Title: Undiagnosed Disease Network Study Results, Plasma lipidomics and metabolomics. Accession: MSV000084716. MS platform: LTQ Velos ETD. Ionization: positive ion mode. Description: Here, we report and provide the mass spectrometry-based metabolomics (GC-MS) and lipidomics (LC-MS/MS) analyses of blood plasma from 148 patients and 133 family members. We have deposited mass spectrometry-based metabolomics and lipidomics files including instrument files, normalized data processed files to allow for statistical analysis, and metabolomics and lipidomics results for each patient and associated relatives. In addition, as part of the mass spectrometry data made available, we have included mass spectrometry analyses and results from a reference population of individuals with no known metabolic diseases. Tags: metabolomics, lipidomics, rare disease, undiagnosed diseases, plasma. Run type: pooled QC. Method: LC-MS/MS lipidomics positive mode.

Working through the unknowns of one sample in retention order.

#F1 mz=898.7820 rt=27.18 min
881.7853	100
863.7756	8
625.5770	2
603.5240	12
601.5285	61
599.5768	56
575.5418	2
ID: Tentative composition C57H104NO6+. Confidence 0.80.
Peak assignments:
  881.7853 C57H103NO5+•
  599.5768 C41H75O2+

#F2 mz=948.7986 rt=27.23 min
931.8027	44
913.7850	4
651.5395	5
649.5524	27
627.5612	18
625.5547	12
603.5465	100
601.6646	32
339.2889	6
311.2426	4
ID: Composition C61H106NO6+; not identified further. This scan alone may not settle the call.

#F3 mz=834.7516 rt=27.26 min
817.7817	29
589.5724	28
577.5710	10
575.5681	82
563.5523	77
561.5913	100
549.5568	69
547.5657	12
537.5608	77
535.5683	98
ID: Tentative composition C52H100NO6+. This scan alone may not settle the call.

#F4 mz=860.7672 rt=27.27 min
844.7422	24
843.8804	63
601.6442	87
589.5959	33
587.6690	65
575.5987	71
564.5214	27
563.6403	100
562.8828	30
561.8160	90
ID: Tentative composition C54H102NO6+.

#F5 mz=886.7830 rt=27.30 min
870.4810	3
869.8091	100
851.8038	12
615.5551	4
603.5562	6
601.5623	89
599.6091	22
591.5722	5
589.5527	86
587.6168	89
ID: Composition C56H104NO6+; not identified further. This scan alone may not settle the call.

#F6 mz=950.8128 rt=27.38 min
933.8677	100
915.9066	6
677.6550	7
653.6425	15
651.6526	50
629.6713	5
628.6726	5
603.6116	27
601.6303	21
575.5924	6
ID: Tentative composition C61H108NO6+.

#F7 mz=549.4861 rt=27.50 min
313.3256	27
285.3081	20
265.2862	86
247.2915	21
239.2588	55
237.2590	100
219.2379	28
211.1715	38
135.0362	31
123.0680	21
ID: Composition C35H65O4+; not identified further. This scan alone may not settle the call. Some main peaks are unassigned, so the spectrum may be mixed.

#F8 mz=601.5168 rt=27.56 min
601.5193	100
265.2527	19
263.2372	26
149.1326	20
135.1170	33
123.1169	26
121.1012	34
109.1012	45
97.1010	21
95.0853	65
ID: Tentative composition C39H69O4+. Confidence 0.85.
Peak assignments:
  601.5193 C39H69O4+ (precursor)
  265.2527 C18H33O+
  263.2372 C18H31O+
  149.1326 C11H17+
  135.1170 C10H15+
  123.1169 C9H15+
  121.1012 C9H13+
  109.1012 C8H13+
  97.1010 C7H13+
  95.0853 C7H11+

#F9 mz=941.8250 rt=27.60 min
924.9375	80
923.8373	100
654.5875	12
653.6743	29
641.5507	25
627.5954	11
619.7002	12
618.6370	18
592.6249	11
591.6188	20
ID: Tentative composition C59H109N2O6+. Another ion of the same compound would help confirm this.

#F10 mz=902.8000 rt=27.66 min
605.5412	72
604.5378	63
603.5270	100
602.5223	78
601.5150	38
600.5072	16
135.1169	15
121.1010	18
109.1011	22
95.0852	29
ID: By mass alone: 135.1169 C10H15+, 121.1010 C9H13+, 109.1011 C8H13+, 95.0852 C7H11+.

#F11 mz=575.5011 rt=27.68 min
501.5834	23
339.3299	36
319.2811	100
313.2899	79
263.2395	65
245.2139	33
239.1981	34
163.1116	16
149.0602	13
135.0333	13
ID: Composition C37H67O4+; not identified further. This scan alone may not settle the call.

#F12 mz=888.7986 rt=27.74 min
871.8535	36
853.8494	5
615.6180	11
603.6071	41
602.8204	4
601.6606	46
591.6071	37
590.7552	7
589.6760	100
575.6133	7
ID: Tentative composition C56H106NO6+. This scan alone may not settle the call.

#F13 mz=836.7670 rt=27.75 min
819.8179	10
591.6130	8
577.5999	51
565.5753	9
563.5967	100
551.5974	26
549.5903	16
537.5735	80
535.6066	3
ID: Tentative composition C52H102NO6+. This scan alone may not settle the call.

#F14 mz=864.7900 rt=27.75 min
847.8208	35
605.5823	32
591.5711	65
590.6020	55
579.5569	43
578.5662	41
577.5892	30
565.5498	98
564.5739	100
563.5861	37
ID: Tentative composition C54H104NO6+. The selected precursor is its M+2 isotope peak.

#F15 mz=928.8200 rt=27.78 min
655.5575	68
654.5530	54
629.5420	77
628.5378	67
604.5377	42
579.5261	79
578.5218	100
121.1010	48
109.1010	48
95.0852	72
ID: Composition C59H108NO6+; not identified further. The selected precursor is its M+2 isotope peak.

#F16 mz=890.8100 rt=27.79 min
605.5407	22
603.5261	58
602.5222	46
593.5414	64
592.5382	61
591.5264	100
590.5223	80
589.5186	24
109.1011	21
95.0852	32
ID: By mass alone: 109.1011 C8H13+, 95.0852 C7H11+.

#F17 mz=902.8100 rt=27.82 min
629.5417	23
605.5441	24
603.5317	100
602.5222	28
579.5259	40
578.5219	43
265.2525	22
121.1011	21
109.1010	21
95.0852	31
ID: By mass alone: 121.1011 C9H13+, 109.1010 C8H13+, 95.0852 C7H11+.

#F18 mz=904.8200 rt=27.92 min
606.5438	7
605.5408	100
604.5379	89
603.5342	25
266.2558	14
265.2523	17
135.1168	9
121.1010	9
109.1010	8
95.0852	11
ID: Tentative composition C57H108NO6+. The selected precursor is its M+2 isotope peak.

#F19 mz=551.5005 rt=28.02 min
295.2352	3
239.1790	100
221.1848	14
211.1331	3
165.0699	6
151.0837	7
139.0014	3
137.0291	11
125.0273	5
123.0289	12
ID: Composition C35H67O4+; not identified further. Likely class: Glycerolipids. This scan alone may not settle the call. Confidence 0.98.
Peak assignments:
  239.1790 C18H23+

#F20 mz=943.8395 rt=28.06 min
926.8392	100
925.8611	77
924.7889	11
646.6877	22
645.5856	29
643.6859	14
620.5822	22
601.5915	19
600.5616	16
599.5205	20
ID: Tentative composition C59H111N2O6+. Another ion of the same compound would help confirm this.

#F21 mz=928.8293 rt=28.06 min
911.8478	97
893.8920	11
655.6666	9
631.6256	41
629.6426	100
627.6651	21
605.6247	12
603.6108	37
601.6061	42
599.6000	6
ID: Composition C59H110NO6+; not identified further. This scan alone may not settle the call.

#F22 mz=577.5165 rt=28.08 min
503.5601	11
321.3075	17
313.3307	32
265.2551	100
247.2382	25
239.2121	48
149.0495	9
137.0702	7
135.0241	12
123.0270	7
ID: Tentative composition C37H69O4+. This scan alone may not settle the call.

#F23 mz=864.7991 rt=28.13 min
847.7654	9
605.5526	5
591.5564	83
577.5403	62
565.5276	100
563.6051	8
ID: Composition C54H106NO6+; not identified further. This scan alone may not settle the call.

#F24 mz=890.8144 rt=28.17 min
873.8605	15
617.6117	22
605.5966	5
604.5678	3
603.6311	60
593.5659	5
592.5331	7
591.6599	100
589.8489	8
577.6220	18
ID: Composition C56H108NO6+; not identified further. This scan alone may not settle the call.

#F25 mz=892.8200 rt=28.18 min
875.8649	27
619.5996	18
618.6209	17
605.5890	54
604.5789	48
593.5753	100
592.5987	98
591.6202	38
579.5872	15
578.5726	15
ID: Tentative composition C56H108NO6+. The selected precursor is its M+2 isotope peak.

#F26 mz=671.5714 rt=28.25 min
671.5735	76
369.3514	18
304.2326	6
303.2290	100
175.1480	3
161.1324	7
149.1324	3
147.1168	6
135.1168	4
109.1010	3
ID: A weak lead: CE 18:2, C45H76O2, [M+Na]+. Confidence 0.57.
Peak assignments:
  671.5735 C45H76NaO2+ (precursor)
  369.3514 C27H45+
  303.2290 C18H32NaO2+
  161.1324 C12H17+
  147.1168 C11H15+

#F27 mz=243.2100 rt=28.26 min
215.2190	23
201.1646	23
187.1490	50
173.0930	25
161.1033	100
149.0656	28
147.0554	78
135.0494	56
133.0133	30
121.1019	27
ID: Composition C18H27+; not identified further. This scan alone may not settle the call. Some main peaks are unassigned, so the spectrum may be mixed.

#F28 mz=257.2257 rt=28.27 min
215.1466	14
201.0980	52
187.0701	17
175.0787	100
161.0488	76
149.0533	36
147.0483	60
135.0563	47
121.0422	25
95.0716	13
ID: Composition C19H29+; not identified further. This scan alone may not settle the call. Some main peaks are unassigned, so the spectrum may be mixed.

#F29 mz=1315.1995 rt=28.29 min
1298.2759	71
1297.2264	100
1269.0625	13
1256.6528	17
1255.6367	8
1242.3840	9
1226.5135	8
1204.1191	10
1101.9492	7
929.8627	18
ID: Composition C90H156NO4+; not identified further. Another ion of the same compound would help confirm this. Some main peaks are unassigned, so the spectrum may be mixed.

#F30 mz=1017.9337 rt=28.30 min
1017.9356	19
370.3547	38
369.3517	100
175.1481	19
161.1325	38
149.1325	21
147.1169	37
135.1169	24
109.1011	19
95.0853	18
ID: By mass alone: 161.1325 C12H17+, 149.1325 C11H17+, 147.1169 C11H15+, 135.1169 C10H15+, 109.1011 C8H13+, 95.0853 C7H11+.

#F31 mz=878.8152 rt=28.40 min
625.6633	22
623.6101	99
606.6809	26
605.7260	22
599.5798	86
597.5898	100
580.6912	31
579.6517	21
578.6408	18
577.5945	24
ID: Tentative composition C55H108NO6+.

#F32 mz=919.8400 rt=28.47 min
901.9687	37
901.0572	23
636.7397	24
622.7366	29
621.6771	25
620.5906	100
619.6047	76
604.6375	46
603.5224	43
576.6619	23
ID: Tentative composition C57H111N2O6+. Another ion of the same compound would help confirm this.

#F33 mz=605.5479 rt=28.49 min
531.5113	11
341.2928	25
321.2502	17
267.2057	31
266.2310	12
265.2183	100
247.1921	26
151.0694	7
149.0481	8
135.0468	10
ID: Composition C39H73O4+; not identified further. This scan alone may not settle the call.

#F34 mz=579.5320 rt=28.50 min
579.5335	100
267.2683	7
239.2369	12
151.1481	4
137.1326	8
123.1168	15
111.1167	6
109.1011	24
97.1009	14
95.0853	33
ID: Tentative composition C37H71O4+.
Peak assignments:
  579.5335 C37H71O4+ (precursor)
  267.2683 C18H35O+
  239.2369 C16H31O+
  151.1481 C11H19+
  137.1326 C10H17+
  123.1168 C9H15+
  111.1167 C8H15+
  109.1011 C8H13+
  97.1009 C7H13+
  95.0853 C7H11+
